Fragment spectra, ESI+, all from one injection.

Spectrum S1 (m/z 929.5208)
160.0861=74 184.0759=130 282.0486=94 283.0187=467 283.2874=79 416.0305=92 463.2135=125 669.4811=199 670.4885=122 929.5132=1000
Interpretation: Probably PI 40:8, C49H79O13P, as [M+Na]+. Confidence 0.74. RT 5.3 min.
Peak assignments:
283.0187: C6H13NaO9P+
929.5132: C49H79NaO13P+ (precursor)

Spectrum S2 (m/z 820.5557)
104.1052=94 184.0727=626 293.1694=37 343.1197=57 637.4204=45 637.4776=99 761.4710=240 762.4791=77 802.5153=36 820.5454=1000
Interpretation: A weak lead: PC 38:7;O, C46H78NO9P, [M+H]+. Confidence 0.66. RT 5.3 min.
Peak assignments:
184.0727: C5H15NO4P+
637.4204: C36H62O7P+
761.4710: C43H70O9P+ loss of C3H9N
762.4791: C43H71O9P+•
820.5454: C46H79NO9P+ (precursor)

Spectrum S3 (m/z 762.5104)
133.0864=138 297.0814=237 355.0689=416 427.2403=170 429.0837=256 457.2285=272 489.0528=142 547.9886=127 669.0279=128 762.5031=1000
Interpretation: Small ions: 133.0864 C6H13O3+. RT 5.2 min.

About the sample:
Instrument: 6560 Q-TOF LC/MS
Study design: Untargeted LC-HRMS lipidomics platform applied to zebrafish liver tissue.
Run type: pooled QC
Data set: Lipidomics of zebrafish liver tissues
Tags: lipidomics
